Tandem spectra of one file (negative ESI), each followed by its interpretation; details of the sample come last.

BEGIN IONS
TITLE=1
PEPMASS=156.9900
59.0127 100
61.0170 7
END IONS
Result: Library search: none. No formula scored well. Losses from the precursor: H3PO4 to 59.0127. The spectrum may be mixed. Retention time: 18.7 min. Collision energy 30.

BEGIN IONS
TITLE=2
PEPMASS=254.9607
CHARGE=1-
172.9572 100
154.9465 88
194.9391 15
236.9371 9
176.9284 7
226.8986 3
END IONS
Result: Likely inorganic or metal-containing ion. The spectrum may be mixed. Retention time: 18.7 min. Collision energy 30.

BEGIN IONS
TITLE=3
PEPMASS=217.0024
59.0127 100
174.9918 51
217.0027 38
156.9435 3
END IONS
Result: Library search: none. Formula candidates: C7H6ClN2O4-, score 0.15. Losses from the precursor: C2H2O to 174.9918. Retention time: 18.7 min. Collision energy 30.

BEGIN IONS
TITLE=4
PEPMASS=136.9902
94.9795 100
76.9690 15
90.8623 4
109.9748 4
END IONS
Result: Ion formula probably C3H5O4S-. Retention time: 18.7 min. Collision energy 30.
Peak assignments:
76.9690 CHO2S-
94.9795 CH3O3S-

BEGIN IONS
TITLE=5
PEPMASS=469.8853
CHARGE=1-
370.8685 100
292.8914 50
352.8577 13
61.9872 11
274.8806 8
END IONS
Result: Likely inorganic or metal-containing ion. Retention time: 18.7 min. Collision energy 30.

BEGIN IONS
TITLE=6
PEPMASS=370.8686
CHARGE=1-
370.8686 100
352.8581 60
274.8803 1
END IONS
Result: Likely inorganic or metal-containing ion. Retention time: 18.7 min. Collision energy 30.

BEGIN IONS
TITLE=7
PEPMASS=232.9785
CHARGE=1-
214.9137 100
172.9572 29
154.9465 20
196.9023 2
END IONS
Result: Likely inorganic or metal-containing ion. The spectrum may be mixed. Retention time: 18.7 min. Collision energy 30.

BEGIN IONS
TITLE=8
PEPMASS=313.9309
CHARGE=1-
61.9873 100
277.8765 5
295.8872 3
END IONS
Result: Likely inorganic or metal-containing ion. Retention time: 18.7 min. Collision energy 30.

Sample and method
Sample origin: Mus musculus
Acquired on: Thermo Q Exactive HF-X Orbitrap
Sample: treatment: fasting 18 h; material: Liver; extract: acetonitrile/methanol/water 4/4/2; genotype: hepatic Pptc7 knockout; method: HILIC negative mode; chromatography: HILIC; Merck ZIC-HILIC (2.1x100 mm, 3.5 μm)
Title: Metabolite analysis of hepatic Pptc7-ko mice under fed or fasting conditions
